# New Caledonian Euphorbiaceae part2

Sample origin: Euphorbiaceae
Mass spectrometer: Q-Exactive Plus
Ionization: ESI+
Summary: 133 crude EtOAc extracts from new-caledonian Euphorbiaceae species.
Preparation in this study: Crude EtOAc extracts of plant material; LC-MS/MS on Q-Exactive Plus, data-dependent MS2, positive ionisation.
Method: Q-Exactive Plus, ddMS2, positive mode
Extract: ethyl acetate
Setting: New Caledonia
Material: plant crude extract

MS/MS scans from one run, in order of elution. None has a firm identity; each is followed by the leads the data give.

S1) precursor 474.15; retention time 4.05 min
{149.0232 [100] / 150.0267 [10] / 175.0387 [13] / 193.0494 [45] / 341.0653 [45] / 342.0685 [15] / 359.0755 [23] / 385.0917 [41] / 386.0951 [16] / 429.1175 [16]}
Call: Ion formula probably C24H25O10+. The selected precursor is its M+1 isotope peak. Confidence 0.71.

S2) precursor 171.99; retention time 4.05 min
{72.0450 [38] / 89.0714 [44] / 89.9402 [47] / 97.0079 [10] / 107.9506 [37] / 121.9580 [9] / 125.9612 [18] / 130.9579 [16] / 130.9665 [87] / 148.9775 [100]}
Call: Likely inorganic or metal-containing ion. Confidence 0.80.

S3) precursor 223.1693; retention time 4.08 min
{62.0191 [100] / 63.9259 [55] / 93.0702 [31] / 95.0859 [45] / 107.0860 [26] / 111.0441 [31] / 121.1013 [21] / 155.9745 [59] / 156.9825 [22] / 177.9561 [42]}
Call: Small ions: 107.0860 C8H11+, 95.0859 C7H11+, 93.0702 C7H9+.

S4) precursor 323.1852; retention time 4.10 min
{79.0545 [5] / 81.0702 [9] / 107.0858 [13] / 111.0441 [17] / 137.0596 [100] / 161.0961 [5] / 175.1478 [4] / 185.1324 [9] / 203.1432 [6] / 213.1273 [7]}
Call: Small ions: 107.0858 C8H11+, 81.0702 C6H9+.

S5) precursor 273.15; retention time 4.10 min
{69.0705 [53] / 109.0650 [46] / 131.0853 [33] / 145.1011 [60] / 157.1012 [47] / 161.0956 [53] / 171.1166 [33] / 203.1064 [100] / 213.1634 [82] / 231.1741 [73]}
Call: Small ions: 171.1166 C13H15+, 157.1012 C12H13+, 145.1011 C11H13+, 131.0853 C10H11+, 69.0705 C5H9+.

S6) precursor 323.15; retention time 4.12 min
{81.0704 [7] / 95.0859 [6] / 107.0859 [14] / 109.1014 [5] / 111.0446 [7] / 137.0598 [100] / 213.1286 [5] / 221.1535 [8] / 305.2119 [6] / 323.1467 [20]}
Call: Small ions: 111.0446 C6H7O2+, 109.1014 C8H13+, 107.0859 C8H11+, 95.0859 C7H11+, 81.0704 C6H9+.

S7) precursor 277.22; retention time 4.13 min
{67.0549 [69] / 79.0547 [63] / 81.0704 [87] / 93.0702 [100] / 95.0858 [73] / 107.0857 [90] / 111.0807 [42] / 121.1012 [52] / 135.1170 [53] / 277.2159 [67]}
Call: Small ions: 67.0549 C5H7+.

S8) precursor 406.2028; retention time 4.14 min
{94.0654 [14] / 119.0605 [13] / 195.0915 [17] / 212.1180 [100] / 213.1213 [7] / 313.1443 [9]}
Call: Small ions: 119.0605 C7H7N2+, 94.0654 C6H8N+.

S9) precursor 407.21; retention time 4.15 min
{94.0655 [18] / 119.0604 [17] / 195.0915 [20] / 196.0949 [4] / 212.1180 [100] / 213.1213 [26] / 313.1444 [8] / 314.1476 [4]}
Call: Small ions: 119.0604 C7H7N2+, 94.0655 C6H8N+.

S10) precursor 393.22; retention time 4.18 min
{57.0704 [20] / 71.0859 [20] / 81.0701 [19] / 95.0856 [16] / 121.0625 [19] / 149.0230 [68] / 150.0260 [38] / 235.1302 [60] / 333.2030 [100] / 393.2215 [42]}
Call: Small ions: 95.0856 C7H11+, 81.0701 C6H9+, 71.0859 C5H11+, 57.0704 C4H9+.

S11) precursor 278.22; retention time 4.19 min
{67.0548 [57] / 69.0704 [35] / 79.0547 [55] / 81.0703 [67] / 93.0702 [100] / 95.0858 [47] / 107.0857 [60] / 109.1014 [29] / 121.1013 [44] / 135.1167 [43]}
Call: Ion formula probably C18H29O2+. The selected precursor is its M+1 isotope peak. Confidence 0.85.

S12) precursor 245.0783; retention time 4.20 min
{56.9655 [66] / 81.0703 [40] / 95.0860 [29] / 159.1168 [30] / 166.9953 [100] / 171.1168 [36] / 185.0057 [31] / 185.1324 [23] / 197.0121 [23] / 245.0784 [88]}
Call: Small ions: 95.0860 C7H11+, 81.0703 C6H9+.

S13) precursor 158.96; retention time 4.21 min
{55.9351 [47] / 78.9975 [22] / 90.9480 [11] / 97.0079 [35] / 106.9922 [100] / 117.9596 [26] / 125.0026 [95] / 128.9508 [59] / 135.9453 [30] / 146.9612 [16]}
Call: Reads as calcium adduct ion (CaC4H2NO2Na+). Confidence 0.69.

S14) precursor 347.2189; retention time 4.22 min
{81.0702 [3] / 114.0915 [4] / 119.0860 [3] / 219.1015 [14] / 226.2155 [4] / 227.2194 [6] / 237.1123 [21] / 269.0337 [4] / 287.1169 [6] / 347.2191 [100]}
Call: Small ions: 119.0860 C9H11+, 81.0702 C6H9+.

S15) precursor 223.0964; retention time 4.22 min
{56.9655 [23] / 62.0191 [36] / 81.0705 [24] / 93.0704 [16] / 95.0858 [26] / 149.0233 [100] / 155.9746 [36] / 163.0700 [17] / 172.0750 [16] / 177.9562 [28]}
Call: Small ions: 95.0858 C7H11+, 93.0704 C7H9+, 81.0705 C6H9+.

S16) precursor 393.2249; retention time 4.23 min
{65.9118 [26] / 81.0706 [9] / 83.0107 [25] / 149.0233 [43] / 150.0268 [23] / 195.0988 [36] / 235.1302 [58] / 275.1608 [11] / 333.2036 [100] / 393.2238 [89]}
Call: Small ions: 81.0706 C6H9+.

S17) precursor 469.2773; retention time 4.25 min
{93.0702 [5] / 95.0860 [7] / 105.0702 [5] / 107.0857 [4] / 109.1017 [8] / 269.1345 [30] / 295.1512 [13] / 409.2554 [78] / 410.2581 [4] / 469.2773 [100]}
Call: Small ions: 109.1017 C8H13+, 107.0857 C8H11+, 105.0702 C8H9+, 95.0860 C7H11+, 93.0702 C7H9+.

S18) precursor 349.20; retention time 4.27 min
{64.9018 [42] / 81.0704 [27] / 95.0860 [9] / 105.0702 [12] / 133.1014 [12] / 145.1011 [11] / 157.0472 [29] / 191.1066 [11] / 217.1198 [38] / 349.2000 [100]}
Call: Small ions: 145.1011 C11H13+, 105.0702 C8H9+, 95.0860 C7H11+, 81.0704 C6H9+.

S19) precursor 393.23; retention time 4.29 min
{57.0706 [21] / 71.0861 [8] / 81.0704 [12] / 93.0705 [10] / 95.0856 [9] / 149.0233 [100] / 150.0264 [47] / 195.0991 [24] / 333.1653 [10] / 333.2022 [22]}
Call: Small ions: 95.0856 C7H11+, 93.0705 C7H9+, 81.0704 C6H9+, 71.0861 C5H11+, 57.0706 C4H9+.

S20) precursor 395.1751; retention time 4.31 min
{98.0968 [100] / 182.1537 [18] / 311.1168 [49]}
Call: Small ions: 98.0968 C6H12N+.

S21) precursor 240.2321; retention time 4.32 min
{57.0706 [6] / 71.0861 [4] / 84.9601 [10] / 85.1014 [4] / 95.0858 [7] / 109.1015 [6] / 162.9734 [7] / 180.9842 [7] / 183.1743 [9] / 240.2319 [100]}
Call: Small ions: 109.1015 C8H13+, 95.0858 C7H11+, 85.1014 C6H13+, 71.0861 C5H11+, 57.0706 C4H9+.

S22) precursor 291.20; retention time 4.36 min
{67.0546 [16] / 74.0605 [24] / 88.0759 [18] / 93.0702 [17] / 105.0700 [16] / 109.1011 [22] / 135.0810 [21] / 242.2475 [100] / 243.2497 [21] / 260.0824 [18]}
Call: Small ions: 88.0759 C4H10NO+, 74.0605 C3H8NO+, 67.0546 C5H7+.

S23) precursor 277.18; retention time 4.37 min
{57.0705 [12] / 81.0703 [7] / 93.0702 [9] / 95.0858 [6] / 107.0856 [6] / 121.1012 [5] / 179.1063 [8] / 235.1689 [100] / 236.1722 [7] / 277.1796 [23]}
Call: Small ions: 107.0856 C8H11+, 95.0858 C7H11+, 93.0702 C7H9+, 81.0703 C6H9+, 57.0705 C4H9+.

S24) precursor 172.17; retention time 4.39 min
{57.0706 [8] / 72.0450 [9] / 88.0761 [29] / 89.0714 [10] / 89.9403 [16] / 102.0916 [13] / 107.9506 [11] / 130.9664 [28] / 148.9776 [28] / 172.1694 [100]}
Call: Small ions: 88.0761 C4H10NO+, 72.0450 C3H6NO+, 57.0706 C4H9+.

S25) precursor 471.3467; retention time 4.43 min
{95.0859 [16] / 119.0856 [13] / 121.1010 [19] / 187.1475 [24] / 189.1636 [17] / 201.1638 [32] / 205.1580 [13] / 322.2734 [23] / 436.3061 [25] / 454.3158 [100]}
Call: Small ions: 119.0856 C9H11+, 95.0859 C7H11+.

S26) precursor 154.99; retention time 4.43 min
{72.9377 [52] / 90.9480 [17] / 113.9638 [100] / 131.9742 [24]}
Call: Likely inorganic or metal-containing ion. Confidence 0.80.

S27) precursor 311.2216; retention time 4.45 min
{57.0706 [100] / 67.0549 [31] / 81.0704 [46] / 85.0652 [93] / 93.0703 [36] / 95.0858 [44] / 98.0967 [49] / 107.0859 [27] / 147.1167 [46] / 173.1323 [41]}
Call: Small ions: 147.1167 C11H15+, 107.0859 C8H11+, 98.0967 C6H12N+, 95.0858 C7H11+, 93.0703 C7H9+, 85.0652 C5H9O+, 81.0704 C6H9+, 67.0549 C5H7+, 57.0706 C4H9+.

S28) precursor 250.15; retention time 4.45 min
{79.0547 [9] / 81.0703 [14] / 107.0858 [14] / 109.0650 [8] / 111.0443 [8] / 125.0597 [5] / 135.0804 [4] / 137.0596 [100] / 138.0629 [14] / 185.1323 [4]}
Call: No annotation.

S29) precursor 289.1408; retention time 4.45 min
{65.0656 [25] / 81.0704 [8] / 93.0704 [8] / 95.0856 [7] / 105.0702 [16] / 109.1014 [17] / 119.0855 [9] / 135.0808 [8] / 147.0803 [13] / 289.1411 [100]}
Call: Small ions: 119.0855 C9H11+, 109.1014 C8H13+, 105.0702 C8H9+, 95.0856 C7H11+, 93.0704 C7H9+, 81.0704 C6H9+.

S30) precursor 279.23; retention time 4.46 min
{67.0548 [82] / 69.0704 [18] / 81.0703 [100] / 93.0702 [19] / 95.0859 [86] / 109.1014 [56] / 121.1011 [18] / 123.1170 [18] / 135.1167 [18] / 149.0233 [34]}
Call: Small ions: 135.1167 C10H15+, 69.0704 C5H9+, 67.0548 C5H7+.
